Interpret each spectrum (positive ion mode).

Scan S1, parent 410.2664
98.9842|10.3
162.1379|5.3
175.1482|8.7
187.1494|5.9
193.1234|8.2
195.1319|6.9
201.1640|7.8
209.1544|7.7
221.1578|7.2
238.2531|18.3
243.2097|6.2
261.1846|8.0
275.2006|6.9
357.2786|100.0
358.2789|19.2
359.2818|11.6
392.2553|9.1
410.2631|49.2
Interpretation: Tentative composition C19H41NO6P+. This scan alone may not settle the call. Much of the strong signal is not assigned to this ion. Retention time: 361 s.

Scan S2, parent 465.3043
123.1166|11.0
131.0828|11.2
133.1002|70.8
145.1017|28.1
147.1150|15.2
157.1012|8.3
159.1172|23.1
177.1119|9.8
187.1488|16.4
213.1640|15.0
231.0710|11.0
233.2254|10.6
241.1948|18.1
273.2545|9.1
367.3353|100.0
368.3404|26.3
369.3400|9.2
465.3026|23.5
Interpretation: Tentative composition C27H45O4S+. This scan alone may not settle the call. Retention time: 423 s.
Chance of each structure: Vitamin D3 sulfoconjugate, C=C1CCC(OS(=O)(=O)O)CC1=CC=C1CCCC2(C)C1CCC2C(C)CCCC(C)C as [M+H]+: 6%; CC(C)CCCC(C)C1CCC2C3CC=C4CCCC5(OS(=O)(=O)O5)C4(C)C3CCC12C as [M+H]+: 4%; CC(C)CCCC(C)C1CCC2C3C(O)C=C4CC(OS(=O)(=O)O)CCC4(C)C3CCC12C as [M+H-H2O]+: 3%; cholesta-5,7-dien-3beta-ol 3-sulfate, CC(C)CCCC(C)C1CCC2C3=CC=C4CC(OS(=O)(=O)O)CCC4(C)C3CCC21C as [M+H]+: 3%; not listed: 84%
Fragment ions: 123.1166: C9H15+; 133.1002: C10H13+; 145.1017: C11H13+; 157.1012: C12H13+; 159.1172: C12H15+; 187.1488: C14H19+; 213.1640: C16H21+; 233.2254: C17H29+; 241.1948: C18H25+; 367.3353: C27H43+; 465.3026: precursor

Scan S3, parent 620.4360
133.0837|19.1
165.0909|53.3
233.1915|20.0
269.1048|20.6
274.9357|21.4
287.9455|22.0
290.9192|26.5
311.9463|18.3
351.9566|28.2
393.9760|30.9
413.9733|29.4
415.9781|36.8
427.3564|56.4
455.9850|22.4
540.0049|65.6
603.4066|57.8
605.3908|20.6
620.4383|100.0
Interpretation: Tentative composition C32H62NO10+. The call may need more than this one scan. Much of the strong signal is not assigned to this ion. Retention time: 432 s.

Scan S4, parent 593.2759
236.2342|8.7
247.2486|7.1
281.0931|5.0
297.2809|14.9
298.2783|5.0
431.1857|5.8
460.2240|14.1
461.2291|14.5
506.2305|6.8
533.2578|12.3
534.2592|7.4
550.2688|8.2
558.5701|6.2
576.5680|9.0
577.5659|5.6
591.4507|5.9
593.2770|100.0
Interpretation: Tentative composition C35H37N4O5+. Retention time: 591 s.

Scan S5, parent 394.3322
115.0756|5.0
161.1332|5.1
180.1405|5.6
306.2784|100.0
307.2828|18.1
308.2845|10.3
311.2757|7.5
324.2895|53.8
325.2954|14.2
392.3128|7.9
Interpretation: Tentative composition C24H44NO3+. This scan alone may not settle the call. Retention time: 591 s.
Fragment ions: 115.0756: C6H11O2+; 161.1332: C12H17+; 306.2784: C20H36NO+; 324.2895: C20H38NO2+

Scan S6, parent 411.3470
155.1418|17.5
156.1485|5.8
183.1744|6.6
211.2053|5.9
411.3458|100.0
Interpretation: Tentative composition C25H47O4+. Retention time: 684 s.

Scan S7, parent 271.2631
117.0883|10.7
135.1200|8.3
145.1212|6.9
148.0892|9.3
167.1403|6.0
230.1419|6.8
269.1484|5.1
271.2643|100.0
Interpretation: Tentative composition C17H35O2+. This scan alone may not settle the call. Retention time: 685 s.

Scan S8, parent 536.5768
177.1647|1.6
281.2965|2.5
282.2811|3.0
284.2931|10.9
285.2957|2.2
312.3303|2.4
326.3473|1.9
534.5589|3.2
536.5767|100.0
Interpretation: The ion is C36H74NO+. This scan alone may not settle the call. Retention time: 696 s.

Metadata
Organism or sample type: Homo sapiens
Acquired on: maXis
Study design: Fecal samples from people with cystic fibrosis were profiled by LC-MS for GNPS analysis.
Material: feces
Clinical group: cystic fibrosis
Title: CF Fecal study
Tags: cystic fibrosis, fecal
